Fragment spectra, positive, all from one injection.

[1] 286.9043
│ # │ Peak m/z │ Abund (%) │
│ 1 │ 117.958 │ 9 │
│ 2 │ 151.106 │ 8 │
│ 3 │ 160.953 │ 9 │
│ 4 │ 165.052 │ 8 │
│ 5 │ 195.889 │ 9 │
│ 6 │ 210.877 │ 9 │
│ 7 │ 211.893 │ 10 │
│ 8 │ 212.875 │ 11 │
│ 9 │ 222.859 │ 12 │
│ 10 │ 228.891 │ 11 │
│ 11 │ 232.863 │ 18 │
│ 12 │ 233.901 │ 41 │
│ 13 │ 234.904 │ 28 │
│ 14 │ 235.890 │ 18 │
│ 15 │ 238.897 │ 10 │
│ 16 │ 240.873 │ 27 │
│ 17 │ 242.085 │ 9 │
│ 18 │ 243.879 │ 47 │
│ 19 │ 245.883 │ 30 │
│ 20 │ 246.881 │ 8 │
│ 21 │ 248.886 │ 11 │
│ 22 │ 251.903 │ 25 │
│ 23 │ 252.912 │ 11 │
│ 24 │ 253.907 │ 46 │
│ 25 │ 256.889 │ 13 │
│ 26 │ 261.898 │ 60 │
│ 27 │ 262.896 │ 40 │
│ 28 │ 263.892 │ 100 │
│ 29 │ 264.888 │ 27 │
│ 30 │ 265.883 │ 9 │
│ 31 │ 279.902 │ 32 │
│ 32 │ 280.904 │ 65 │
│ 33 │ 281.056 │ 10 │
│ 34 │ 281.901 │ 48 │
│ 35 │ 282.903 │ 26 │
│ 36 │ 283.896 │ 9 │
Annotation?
Likely inorganic or metal-containing ion. Estimated probability 0.80. tR 6.9 min.

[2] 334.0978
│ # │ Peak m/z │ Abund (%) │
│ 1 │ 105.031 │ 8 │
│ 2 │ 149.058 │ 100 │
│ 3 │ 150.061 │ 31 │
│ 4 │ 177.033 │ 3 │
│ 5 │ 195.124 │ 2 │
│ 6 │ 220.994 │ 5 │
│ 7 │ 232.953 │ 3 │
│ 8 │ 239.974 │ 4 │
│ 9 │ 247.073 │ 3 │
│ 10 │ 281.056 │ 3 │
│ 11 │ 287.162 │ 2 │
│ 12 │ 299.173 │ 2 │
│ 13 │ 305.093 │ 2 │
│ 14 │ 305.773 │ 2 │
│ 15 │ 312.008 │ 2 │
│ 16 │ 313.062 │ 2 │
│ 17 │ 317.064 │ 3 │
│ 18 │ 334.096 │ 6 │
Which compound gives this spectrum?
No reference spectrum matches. No confident formula. tR 2.2 min.

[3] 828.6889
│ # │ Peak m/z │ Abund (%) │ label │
│ 1 │ 160.036 │ 4 │  │
│ 2 │ 166.094 │ 4 │  │
│ 3 │ 211.209 │ 6 │  │
│ 4 │ 252.272 │ 8 │  │
│ 5 │ 253.271 │ 10 │  │
│ 6 │ 264.269 │ 100 │ C18H34N+ │
│ 7 │ 265.271 │ 16 │  │
│ 8 │ 266.284 │ 9 │ C18H36N+ │
│ 9 │ 282.278 │ 12 │ C18H36NO+ │
│ 10 │ 366.366 │ 4 │  │
│ 11 │ 367.381 │ 5 │  │
│ 12 │ 368.376 │ 5 │  │
│ 13 │ 398.352 │ 4 │  │
│ 14 │ 398.381 │ 5 │  │
│ 15 │ 444.338 │ 4 │  │
│ 16 │ 533.416 │ 5 │  │
│ 17 │ 566.590 │ 5 │ C37H76NO2+ │
│ 18 │ 618.619 │ 16 │ C41H80NO2+ │
│ 19 │ 619.633 │ 5 │ C42H83O2+ │
│ 20 │ 630.581 │ 18 │  │
│ 21 │ 630.623 │ 54 │  │
│ 22 │ 631.623 │ 31 │  │
│ 23 │ 632.622 │ 20 │  │
│ 24 │ 633.636 │ 8 │ C46H81+ (loss of C2H13NO9) │
│ 25 │ 648.626 │ 76 │ C42H82NO3+ (loss of C6H12O6) │
│ 26 │ 649.629 │ 41 │ C46H81O+ (loss of C2H13NO8) │
│ 27 │ 649.700 │ 9 │  │
│ 28 │ 650.609 │ 5 │ C41H80NO4+ (loss of C7H14O5) │
│ 29 │ 650.642 │ 10 │ C42H84NO3+ (loss of C6H10O6) │
│ 30 │ 666.622 │ 10 │ C45H80NO2+ (loss of C3H14O7) │
│ 31 │ 809.445 │ 6 │  │
│ 32 │ 810.377 │ 4 │  │
│ 33 │ 810.685 │ 99 │ C48H92NO8+ (loss of H2O) │
│ 34 │ 811.686 │ 60 │  │
│ 35 │ 812.693 │ 19 │  │
│ 36 │ 813.682 │ 5 │  │
What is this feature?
Probably HexCer 42:1;O3, C48H93NO9, as [M+H]+. Estimated probability 0.89. tR 6.3 min.

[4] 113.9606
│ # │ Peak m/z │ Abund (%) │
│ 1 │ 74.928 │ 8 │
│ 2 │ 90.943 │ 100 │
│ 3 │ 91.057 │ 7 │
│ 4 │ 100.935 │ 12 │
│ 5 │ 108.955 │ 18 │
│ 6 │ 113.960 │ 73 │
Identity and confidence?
Likely inorganic or metal-containing ion. Estimated probability 0.80. tR 4.6 min.

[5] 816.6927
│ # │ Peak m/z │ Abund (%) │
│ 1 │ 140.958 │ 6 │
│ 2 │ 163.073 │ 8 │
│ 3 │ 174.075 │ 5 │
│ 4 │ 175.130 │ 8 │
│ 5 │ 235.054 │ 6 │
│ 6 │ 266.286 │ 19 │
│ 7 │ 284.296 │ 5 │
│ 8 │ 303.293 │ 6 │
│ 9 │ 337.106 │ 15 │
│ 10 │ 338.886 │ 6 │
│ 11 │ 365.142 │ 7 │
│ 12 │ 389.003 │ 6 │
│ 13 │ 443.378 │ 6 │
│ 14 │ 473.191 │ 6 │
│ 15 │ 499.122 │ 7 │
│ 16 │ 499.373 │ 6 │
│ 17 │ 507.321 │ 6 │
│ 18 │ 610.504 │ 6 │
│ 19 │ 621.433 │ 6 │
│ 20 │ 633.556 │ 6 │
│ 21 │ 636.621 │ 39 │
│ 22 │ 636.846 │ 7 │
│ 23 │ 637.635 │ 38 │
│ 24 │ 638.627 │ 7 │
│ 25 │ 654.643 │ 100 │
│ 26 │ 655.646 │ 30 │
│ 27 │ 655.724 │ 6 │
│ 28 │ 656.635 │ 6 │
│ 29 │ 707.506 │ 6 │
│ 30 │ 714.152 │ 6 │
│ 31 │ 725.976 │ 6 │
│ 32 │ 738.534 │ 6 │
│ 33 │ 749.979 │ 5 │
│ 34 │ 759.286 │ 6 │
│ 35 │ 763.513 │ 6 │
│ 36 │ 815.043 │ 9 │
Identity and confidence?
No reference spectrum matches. No confident formula. Mass differences fit C6H10O5 to 654.643, C6H12O6 to 636.621. tR 6.1 min.

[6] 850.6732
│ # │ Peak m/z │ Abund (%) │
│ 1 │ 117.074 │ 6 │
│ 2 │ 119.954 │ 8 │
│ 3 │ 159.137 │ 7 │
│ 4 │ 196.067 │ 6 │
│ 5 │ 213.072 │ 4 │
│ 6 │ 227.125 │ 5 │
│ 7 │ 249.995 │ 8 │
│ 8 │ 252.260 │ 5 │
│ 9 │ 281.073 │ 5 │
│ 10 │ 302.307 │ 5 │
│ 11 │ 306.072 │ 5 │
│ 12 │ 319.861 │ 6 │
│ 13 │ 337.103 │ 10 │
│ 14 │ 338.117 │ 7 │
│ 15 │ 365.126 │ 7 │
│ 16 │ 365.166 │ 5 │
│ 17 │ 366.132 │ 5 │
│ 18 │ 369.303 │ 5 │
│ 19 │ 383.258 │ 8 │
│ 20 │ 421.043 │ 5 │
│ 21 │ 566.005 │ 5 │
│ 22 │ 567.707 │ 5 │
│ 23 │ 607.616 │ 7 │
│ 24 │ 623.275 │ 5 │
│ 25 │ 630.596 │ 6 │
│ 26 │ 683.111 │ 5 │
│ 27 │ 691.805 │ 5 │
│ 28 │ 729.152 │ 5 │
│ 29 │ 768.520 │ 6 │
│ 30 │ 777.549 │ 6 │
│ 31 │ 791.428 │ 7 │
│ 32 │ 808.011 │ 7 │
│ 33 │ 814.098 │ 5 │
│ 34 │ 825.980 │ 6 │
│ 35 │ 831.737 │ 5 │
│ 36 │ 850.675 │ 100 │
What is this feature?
Composition C48H93NNaO9+; not identified further. Another ion of the same compound would help confirm this. tR 6.3 min.

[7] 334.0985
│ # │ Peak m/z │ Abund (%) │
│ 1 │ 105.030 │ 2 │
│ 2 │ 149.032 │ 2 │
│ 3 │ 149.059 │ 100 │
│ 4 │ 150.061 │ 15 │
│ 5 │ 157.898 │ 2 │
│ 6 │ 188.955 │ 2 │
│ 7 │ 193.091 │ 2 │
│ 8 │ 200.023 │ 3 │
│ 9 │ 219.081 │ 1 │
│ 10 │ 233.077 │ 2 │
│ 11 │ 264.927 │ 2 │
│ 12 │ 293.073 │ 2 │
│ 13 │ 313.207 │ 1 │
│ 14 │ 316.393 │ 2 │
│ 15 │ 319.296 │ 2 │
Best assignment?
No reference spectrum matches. No confident formula. tR 1.4 min.

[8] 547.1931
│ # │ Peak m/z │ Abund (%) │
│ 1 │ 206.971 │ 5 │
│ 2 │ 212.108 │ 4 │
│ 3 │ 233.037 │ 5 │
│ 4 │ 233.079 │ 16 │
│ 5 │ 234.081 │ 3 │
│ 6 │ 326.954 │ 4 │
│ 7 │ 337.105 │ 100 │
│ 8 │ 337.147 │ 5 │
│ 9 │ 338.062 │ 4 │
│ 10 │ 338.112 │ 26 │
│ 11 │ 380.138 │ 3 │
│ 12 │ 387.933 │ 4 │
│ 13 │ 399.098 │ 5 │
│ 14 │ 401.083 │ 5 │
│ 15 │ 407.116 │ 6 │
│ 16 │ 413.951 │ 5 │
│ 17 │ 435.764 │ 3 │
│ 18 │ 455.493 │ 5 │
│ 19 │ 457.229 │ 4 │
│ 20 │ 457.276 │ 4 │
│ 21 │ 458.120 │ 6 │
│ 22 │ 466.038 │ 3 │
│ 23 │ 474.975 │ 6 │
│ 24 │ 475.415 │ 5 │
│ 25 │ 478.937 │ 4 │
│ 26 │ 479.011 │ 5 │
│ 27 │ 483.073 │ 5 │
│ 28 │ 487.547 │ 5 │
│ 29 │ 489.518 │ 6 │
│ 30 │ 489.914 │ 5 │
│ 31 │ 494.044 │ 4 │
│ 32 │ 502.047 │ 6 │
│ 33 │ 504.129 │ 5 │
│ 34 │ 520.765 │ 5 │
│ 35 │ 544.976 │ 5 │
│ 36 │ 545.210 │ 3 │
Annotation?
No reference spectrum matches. Tentative formulas, best first: C26H31N2O11+ (53% of fragment height). tR 2.4 min.

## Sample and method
Acquired on: maXis
Run type: blank
Project: DrugMetabolism
Tags: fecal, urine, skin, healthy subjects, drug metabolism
